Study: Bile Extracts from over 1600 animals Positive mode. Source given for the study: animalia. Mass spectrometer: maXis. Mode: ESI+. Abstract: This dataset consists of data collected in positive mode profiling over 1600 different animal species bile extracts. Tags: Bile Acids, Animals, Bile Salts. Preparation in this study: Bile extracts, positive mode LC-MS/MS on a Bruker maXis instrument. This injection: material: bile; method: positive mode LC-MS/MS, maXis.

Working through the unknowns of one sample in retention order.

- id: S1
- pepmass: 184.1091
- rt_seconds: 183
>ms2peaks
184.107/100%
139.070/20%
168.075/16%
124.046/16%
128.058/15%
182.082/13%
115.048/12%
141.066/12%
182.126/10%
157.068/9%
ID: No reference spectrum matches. No formula scored well.

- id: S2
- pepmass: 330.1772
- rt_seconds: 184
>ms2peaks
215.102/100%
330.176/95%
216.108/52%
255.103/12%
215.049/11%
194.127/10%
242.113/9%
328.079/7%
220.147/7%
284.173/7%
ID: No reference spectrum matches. No formula scored well.

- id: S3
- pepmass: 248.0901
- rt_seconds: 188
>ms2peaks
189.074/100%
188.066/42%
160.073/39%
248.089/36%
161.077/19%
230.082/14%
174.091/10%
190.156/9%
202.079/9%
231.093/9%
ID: Likely formula C13H13NO4 ([M+H]+, ion C13H14NO4+). Some main peaks are unassigned, so the spectrum may be mixed.

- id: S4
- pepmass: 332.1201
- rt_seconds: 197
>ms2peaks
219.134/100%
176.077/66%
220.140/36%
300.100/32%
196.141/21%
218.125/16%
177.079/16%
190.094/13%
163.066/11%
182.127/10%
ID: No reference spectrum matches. No formula scored well.

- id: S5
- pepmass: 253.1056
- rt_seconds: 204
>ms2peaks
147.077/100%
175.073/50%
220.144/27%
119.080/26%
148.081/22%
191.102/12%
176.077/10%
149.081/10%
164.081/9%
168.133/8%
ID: Ion formula probably C13H17O5+. Some main peaks are unassigned, so the spectrum may be mixed.

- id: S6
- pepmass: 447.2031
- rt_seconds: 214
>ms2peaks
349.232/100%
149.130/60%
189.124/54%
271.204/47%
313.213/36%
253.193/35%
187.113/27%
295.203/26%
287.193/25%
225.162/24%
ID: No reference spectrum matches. No formula scored well.

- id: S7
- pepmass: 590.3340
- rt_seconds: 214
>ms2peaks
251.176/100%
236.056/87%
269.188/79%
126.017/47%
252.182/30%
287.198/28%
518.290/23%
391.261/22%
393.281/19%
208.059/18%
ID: Likely formula C29H51NO9S ([M+H]+, ion C29H52NO9S+). Likely class: Steroids and steroid derivatives. This scan alone may not settle the call. Confidence 0.87.
Annotated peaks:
  126.017 = C5H4NO3+
  208.059 = C10H10NO4+
  236.056 = C11H10NO5+
  269.188 = C19H25O+
  287.198 = C19H27O2+
  391.261 = C27H35O2+

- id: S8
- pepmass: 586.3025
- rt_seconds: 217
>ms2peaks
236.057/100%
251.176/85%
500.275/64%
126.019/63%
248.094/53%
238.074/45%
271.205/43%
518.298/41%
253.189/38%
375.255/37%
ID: Ion formula probably C28H45KN5O6+. Another ion of the same compound would help confirm this. Confidence 0.51.
Annotated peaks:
  238.074 = C12H13KN3+
  248.094 = C14H10N5+
  271.205 = C19H27O+

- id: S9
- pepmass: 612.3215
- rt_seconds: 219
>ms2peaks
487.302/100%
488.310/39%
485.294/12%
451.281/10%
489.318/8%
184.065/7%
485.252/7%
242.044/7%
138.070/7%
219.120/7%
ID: Ion formula probably C29H51NNaO9S+. This scan alone may not settle the call. Confidence 0.65.
Annotated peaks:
  184.065 = C5H14NO4S+

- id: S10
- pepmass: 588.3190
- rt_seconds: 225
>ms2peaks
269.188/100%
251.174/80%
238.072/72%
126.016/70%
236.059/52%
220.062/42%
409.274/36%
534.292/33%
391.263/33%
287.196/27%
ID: Likely formula C29H49NO9S ([M+H]+, ion C29H50NO9S+). Likely class: Steroids and steroid derivatives. This scan alone may not settle the call. Confidence 0.72.
Annotated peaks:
  236.059 = C8H14NO5S+
  269.188 = C19H25O+
  534.292 = C29H44NO6S+ (3 H2O lost)

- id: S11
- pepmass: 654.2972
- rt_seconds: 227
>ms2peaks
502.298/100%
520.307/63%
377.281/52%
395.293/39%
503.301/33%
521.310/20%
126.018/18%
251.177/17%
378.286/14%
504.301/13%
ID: Likely formula C29H51NO11S2 ([M+H]+, ion C29H52NO11S2+). Likely class: Steroids and steroid derivatives. Confidence 0.75.
Annotated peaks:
  126.018 = C5H4NO3+
  251.177 = C19H23+
  377.281 = C27H37O+

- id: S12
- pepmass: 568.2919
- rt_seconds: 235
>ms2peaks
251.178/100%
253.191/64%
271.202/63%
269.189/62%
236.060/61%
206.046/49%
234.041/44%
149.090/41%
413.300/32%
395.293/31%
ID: Likely formula C27H47NO8S ([M+Na]+, ion C27H47NNaO8S+). Another ion of the same compound would help confirm this. Confidence 0.72.
Annotated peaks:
  236.060 = C8H14NO5S+
  271.202 = C17H28NaO+
  413.300 = C25H42NaO3+

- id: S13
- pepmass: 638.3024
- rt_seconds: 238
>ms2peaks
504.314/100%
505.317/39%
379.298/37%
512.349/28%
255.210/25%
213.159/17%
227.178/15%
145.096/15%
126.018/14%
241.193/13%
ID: Ion formula probably C38H44N3O4S+. This scan alone may not settle the call.

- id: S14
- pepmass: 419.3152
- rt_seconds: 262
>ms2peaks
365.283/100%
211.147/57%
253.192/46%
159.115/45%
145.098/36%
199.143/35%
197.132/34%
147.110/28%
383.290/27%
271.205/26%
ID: Composition C26H43O4+; not identified further. Some main peaks are unassigned, so the spectrum may be mixed.

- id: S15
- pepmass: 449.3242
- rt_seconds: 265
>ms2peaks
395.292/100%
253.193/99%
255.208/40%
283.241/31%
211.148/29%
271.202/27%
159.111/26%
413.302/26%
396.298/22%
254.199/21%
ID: Composition C27H45O5+; not identified further. This scan alone may not settle the call. Some main peaks are unassigned, so the spectrum may be mixed.

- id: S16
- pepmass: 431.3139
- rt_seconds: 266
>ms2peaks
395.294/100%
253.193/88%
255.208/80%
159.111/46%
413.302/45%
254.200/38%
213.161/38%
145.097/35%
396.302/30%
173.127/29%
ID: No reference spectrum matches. No formula scored well. Precursor loses H2O to 413.302, 2 H2O to 395.294.

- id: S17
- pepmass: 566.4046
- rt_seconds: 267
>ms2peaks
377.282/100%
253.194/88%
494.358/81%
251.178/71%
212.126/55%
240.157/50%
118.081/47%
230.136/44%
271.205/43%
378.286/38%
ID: Likely formula C32H55NO7 ([M+H]+, ion C32H56NO7+). Likely class: Steroids and steroid derivatives. Confidence 0.95.
Annotated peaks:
  212.126 = C11H18NO3+
  240.157 = C13H22NO3+
  251.178 = C19H23+
  271.205 = C19H27O+

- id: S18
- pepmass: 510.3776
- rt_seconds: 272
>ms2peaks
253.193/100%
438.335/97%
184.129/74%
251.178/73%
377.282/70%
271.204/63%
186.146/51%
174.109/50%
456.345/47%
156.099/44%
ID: Composition C29H52NO6+; not identified further. Another ion of the same compound would help confirm this.

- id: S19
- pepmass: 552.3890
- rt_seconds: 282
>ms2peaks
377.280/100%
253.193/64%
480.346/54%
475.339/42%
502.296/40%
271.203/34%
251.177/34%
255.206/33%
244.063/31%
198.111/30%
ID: Ion formula probably C31H54NO7+. Confidence 0.56.
Annotated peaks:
  198.111 = C10H16NO3+
  251.177 = C19H23+
  271.203 = C19H27O+
  475.339 = C29H47O5+ (C2H7NO2 lost)
  480.346 = C31H46NO3+ (H8O4 lost)

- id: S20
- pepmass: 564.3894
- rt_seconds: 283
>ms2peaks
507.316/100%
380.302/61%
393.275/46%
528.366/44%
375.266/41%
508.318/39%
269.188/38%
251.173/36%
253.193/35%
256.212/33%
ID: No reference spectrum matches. No formula scored well. Precursor loses 2 H2O to 528.366.

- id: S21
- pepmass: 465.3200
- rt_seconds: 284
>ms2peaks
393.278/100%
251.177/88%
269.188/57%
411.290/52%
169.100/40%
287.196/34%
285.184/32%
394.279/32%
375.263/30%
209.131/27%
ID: Ion formula probably C27H45O6+. Another ion of the same compound would help confirm this. Some main peaks are unassigned, so the spectrum may be mixed.

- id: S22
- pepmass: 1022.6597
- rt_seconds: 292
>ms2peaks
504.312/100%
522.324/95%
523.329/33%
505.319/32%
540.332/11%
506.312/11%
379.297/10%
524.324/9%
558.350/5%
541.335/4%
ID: Ion formula probably C56H93N3NaO12+. Another ion of the same compound would help confirm this. Confidence 0.56.

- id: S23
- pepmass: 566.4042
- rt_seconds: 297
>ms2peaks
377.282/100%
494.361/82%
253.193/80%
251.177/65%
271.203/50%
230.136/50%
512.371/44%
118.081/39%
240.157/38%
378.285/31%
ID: Likely formula C32H55NO7 ([M+H]+, ion C32H56NO7+). Likely class: Steroids and steroid derivatives. Confidence 0.96.
Annotated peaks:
  230.136 = C11H20NO4+
  240.157 = C13H22NO3+
  251.177 = C19H23+
  271.203 = C19H27O+
  494.361 = C32H48NO3+ (H8O4 lost)
  512.371 = C32H50NO4+ (3 H2O lost)

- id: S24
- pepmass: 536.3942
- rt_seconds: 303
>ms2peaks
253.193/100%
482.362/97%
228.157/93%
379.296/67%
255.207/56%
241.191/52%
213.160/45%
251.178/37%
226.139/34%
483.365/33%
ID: Ion formula probably C31H54NO6+. Some main peaks are unassigned, so the spectrum may be mixed.

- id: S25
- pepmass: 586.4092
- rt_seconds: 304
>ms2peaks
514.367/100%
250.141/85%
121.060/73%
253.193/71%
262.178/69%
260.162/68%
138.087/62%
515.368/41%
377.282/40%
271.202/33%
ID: Ion formula probably C35H56NO6+. Confidence 0.53.
Annotated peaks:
  262.178 = C16H24NO2+
  377.282 = C27H37O+
  514.367 = C35H48NO2+ (H8O4 lost)

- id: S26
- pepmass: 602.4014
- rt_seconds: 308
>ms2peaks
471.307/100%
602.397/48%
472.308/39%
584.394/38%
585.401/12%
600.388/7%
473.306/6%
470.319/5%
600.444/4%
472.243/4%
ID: Ion formula probably C33H57NNaO7+. This scan alone may not settle the call. Confidence 0.81.
Annotated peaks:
  471.307 = C27H44NaO5+
  584.394 = C33H55NNaO6+ (H2O lost)
  602.397 = precursor

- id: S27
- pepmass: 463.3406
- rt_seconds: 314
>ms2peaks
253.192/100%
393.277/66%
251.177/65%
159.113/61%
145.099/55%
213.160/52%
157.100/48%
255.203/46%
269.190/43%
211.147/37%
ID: Ion formula probably C28H47O5+. Some main peaks are unassigned, so the spectrum may be mixed.

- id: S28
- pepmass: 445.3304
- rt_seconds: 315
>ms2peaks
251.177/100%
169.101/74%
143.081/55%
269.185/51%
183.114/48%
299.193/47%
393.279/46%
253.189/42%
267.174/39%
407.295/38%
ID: Ion formula probably C28H45O4+. Some main peaks are unassigned, so the spectrum may be mixed.

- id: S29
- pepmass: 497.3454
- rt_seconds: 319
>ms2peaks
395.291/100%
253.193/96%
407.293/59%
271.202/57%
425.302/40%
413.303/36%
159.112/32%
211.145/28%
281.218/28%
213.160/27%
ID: Ion formula probably C28H49O7+. Some main peaks are unassigned, so the spectrum may be mixed.

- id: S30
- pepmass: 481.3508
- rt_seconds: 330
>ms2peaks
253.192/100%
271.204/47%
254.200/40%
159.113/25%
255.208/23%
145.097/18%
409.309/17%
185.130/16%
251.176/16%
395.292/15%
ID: Ion formula probably C28H49O6+. Another ion of the same compound would help confirm this. Some main peaks are unassigned, so the spectrum may be mixed.

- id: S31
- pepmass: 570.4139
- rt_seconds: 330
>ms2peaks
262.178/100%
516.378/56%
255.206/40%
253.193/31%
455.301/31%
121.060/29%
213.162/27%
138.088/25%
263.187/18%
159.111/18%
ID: Likely formula C35H55NO5 ([M+H]+, ion C35H56NO5+). Likely class: Steroids and steroid derivatives. Confidence 0.89.
Annotated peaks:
  213.162 = C16H21+
  262.178 = C16H24NO2+
Candidates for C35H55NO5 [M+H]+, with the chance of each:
  CC(CCCC(C)C1C(O)CC2C3C(O)CC4CC(O)CCC4(C)C3CCC21C)C(=O)NCCc1ccc(O)cc1 (in silico), p=0.12
  CC(CCCC(C)C1CCC2C3C(O)CC4CC(O)CCC4(C)C3CC(O)C12C)C(=O)NCCc1ccc(O)cc1 (in silico), p=0.08
  other, p=0.80

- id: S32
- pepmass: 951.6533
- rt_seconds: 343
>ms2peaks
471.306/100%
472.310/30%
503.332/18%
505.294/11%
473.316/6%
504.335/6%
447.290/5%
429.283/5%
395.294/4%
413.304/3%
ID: Ion formula probably C54H90N2NaO10+. The selected precursor is its M+2 isotope peak. Confidence 0.66.

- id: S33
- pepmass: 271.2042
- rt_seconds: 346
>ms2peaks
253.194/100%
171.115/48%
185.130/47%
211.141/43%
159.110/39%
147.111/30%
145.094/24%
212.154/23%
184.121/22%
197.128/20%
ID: Ion formula probably C19H27O+. Possibly formed in the source. Some main peaks are unassigned, so the spectrum may be mixed.

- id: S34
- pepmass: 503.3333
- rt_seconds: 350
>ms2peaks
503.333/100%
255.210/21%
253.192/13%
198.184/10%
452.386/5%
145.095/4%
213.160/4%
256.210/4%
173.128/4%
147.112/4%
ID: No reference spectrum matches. Candidate ion formulas, none certain: C25H47N2O8+ (score 0.09, explains 82%). Low-mass fragments fit 145.095 C6H13N2O2+.
